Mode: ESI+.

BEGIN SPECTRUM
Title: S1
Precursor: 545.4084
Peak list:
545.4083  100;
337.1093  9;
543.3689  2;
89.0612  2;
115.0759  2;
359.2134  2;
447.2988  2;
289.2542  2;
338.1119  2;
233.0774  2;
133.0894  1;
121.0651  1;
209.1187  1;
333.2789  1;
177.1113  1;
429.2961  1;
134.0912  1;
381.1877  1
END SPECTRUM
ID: Best ion formula, uncertain: C28H58NaO8+. This ion alone may not settle the call. It comes off at 8.0 min.

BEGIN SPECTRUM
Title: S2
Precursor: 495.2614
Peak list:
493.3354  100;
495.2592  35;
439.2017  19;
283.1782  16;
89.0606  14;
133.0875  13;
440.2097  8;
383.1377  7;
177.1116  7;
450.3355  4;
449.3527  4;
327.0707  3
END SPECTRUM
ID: Losses from the precursor: C4H8 to 439.2017. Best ion formula, uncertain: C30H40O4P+. This scan alone may not settle the call. Much of the strong signal is not assigned to this ion. It comes off at 8.0 min.

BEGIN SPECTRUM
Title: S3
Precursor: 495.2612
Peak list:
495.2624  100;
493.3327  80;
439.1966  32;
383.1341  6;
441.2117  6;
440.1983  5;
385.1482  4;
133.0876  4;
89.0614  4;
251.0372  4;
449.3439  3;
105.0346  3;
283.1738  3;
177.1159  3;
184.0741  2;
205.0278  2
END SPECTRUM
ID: Losses from the precursor: C4H8 to 439.1966. Best ion formula, uncertain: C30H40O4P+. This scan alone may not settle the call. It comes off at 8.1 min.

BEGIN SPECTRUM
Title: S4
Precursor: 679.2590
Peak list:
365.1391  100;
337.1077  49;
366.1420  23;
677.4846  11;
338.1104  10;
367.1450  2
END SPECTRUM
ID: Tentative formulas, best first: C33H43O15+ (score 0.38, explains 90%). It comes off at 8.1 min.

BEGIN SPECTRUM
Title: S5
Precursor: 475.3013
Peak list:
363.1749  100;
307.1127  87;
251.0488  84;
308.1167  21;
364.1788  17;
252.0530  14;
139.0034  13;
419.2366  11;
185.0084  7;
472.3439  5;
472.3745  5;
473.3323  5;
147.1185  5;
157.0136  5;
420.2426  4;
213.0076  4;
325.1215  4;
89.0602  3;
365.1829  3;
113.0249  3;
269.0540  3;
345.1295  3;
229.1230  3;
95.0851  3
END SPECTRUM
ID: Losses from the precursor: C4H8 to 419.2366. Peaks explained: 419.2366 C24H36O4P+, 363.1749 C20H28O4P+, 307.1127 C16H20O4P+, 147.1185 C11H15+. Likely formula C28H43O4P ([M+H]+, ion C28H44O4P+). Class: Organic phosphoric acids and derivatives. It comes off at 8.1 min.
Structure candidates for C28H43O4P [M+H]+, most likely first: 0.30 bis(2,4-ditert-butylphenyl) hydrogen phosphate, CC(C)(C)c1ccc(OP(=O)(O)Oc2ccc(C(C)(C)C)cc2C(C)(C)C)c(C(C)(C)C)c1; 0.07 bis(2,6-ditert-butylphenyl) hydrogen phosphate, CC(C)(C)c1cccc(C(C)(C)C)c1OP(=O)(O)Oc1c(C(C)(C)C)cccc1C(C)(C)C; 0.04 CC(C)(C)CC(C)(C)c1ccc(OP(=O)(O)Oc2ccc(C(C)(C)CC(C)(C)C)cc2)cc1; 0.03 bis(3,5-ditert-butylphenyl) hydrogen phosphate, CC(C)(C)c1cc(OP(=O)(O)Oc2cc(C(C)(C)C)cc(C(C)(C)C)c2)cc(C(C)(C)C)c1; 0.56 other

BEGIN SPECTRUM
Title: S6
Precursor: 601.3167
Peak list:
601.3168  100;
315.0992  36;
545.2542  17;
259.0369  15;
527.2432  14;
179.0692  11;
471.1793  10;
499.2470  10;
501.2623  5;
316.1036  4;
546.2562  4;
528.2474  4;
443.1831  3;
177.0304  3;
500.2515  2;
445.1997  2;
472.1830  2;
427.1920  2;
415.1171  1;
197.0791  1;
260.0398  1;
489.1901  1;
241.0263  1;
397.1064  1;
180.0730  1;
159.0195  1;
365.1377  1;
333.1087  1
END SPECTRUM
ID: Losses from the precursor: C4H8 to 545.2542. Likely formula C28H51O10P ([M+Na]+, ion C28H51NaO10P+). This scan alone may not settle the call. It comes off at 8.2 min.

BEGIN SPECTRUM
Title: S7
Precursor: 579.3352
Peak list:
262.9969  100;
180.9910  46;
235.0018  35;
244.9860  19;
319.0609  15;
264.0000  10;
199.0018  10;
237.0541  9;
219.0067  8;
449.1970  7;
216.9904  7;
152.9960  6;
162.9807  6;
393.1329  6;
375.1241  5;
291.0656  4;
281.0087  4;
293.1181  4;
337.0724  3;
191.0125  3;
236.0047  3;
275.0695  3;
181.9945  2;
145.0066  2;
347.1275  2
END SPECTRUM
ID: Best ion formula, uncertain: C28H52O10P+. This scan alone may not settle the call. It comes off at 8.2 min.

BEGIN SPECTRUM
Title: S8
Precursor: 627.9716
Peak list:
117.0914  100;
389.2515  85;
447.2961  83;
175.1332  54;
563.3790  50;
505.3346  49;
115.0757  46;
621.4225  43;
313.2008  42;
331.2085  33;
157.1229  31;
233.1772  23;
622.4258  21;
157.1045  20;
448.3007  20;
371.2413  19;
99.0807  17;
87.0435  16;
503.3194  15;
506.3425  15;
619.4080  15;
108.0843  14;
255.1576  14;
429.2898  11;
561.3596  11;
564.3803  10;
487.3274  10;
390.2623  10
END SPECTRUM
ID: Low-mass fragments fit 87.0435 C4H7O2+. It comes off at 8.6 min.

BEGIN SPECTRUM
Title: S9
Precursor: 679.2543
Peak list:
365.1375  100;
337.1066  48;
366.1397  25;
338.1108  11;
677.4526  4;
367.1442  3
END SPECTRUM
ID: Tentative formulas, best first: C40H39O10+ (score 0.14, explains 88%). It comes off at 8.6 min.

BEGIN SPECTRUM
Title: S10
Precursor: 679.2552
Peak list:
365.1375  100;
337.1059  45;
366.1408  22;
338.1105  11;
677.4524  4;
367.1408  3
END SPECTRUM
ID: Tentative formulas, best first: C40H39O10+ (score 0.18, explains 83%). It comes off at 8.7 min.

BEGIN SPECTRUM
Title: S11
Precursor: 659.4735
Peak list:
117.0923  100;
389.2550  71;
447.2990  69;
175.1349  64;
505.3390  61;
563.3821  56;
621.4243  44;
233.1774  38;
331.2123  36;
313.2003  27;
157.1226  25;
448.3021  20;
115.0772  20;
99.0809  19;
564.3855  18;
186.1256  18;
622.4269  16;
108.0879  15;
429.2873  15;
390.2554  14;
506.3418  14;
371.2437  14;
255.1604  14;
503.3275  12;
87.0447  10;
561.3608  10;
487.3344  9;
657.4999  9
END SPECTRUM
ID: Low-mass fragments fit 115.0772 C6H11O2+, 87.0447 C4H7O2+. Tentative formulas, best first: C36H67O10+ (score 0.18, explains 88%). It comes off at 8.8 min.

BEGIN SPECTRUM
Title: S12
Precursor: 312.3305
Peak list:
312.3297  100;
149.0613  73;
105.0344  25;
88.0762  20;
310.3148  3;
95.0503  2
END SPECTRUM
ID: Composition C20H42NO+; not identified further. This scan alone may not settle the call. It comes off at 8.9 min.

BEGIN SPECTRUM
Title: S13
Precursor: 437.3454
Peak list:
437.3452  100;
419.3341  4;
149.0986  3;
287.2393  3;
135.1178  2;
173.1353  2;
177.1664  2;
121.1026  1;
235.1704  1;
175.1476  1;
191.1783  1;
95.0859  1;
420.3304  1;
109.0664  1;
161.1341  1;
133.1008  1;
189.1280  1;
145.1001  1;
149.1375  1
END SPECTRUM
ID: Losses from the precursor: H2O to 419.3341. Composition C30H45O2+; not identified further. This scan alone may not settle the call. It comes off at 8.9 min.
Structure candidates for C30H44O2 [M+H]+, most likely first: 0.05 CC1CCC2(C)CCC3(C)C(=CC(=O)C4C5(C)C=CC(=O)C(C)(C)C5CCC43C)C2C1C (in silico); 0.05 CC1(C)CCC2(C)CCC3(C)C(C(=O)C=C4C5(C)C=CC(=O)C(C)(C)C5CCC43C)C2C1; 0.03 CC1(C)CCC2(C)CCC3(C)C(=CC(=O)C4C5(C)C=CC(=O)C(C)(C)C5CCC43C)C2C1 (in silico); 0.87 other

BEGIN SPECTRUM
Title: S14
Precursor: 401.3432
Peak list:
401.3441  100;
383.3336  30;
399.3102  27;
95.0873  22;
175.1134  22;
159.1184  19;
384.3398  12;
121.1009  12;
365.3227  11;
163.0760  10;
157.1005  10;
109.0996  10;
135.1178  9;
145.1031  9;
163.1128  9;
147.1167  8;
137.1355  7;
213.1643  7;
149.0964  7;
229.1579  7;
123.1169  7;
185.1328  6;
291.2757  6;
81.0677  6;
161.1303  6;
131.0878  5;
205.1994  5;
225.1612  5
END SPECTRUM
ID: Losses from the precursor: H2O to 383.3336, 2 H2O to 365.3227. Likely formula C27H44O2 ([M+H]+, ion C27H45O2+). Class: Steroids and steroid derivatives. This scan alone may not settle the call. It comes off at 9.0 min.
Structure candidates for C27H44O2 [M+H]+, most likely first: 0.30 7-Oxocholesterol, CC(C)CCCC(C)C1CCC2C3C(=O)C=C4CC(O)CCC4(C)C3CCC12C; 0.14 5alpha-Cholestane-3,6-dione, CC(C)CCCC(C)C1CCC2C3CC(=O)C4CC(=O)CCC4(C)C3CCC12C; 0.07 CC(C)CCCC(C)C1CCC2C3CC(=O)C4C(=O)CCCC4(C)C3CCC12C; 0.04 CC(C)CCCC(C)C1CCC2C3CC=C4CC(O)CC(=O)C4(C)C3CCC12C; 0.03 alfacalcidol, C=C1C(=CC=C2CCCC3(C)C2CCC3C(C)CCCC(C)C)CC(O)CC1O; 0.42 other

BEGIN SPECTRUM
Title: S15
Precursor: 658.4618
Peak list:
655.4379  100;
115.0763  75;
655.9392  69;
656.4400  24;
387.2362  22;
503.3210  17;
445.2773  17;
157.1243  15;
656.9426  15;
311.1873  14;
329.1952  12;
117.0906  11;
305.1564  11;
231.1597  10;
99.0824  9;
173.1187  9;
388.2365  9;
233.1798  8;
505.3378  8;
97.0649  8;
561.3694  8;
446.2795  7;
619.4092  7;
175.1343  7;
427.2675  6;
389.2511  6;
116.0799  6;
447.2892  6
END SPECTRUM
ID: Low-mass fragments fit 157.1243 C9H17O2+, 99.0824 C6H11O+. It comes off at 9.0 min.

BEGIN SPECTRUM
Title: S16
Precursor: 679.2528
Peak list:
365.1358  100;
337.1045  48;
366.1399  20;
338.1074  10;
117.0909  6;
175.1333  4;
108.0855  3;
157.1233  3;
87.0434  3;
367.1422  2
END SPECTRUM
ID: Tentative formulas, best first: C40H39O10+ (score 0.16, explains 91%). It comes off at 9.0 min.

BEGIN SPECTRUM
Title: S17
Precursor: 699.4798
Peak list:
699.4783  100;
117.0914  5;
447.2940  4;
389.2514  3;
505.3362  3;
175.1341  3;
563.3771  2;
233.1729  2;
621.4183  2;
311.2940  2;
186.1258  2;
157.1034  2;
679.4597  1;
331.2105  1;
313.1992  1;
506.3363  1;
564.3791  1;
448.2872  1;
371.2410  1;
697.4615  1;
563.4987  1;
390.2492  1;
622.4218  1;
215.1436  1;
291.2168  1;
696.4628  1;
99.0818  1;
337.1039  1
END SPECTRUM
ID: Best ion formula, uncertain: C38H69NO8P+. What was isolated is the M+1 isotope of that ion. It comes off at 9.0 min.

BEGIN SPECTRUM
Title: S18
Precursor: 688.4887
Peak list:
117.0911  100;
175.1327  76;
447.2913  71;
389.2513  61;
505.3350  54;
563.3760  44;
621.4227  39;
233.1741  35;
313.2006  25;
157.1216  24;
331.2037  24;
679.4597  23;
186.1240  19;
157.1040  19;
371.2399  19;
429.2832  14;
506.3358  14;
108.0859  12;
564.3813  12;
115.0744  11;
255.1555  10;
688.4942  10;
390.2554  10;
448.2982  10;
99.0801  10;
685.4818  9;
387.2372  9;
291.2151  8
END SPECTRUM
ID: Tentative formulas, best first: C37H71NO8P+ (score 0.24, explains 89%). It comes off at 9.0 min.

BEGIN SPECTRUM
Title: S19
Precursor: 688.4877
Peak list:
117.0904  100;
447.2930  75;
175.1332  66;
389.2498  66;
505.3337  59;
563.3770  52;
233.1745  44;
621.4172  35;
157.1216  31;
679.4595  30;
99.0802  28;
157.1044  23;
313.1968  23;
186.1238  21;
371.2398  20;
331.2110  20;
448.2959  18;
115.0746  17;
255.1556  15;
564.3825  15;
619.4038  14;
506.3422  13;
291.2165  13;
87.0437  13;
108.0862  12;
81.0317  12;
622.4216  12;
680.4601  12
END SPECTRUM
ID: Low-mass fragments fit 87.0437 C4H7O2+. Tentative formulas, best first: C35H72NNaO8P+ (score 0.32, explains 91%). It comes off at 9.0 min.

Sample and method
Organism or sample type: Homo sapiens
Acquired on: maXis
Preparation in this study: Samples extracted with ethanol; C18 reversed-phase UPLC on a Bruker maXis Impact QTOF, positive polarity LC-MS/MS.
Material: feces
Method: C18 RP-UPLC maXis Impact positive mode
Clinical group: healthy late preterm infant
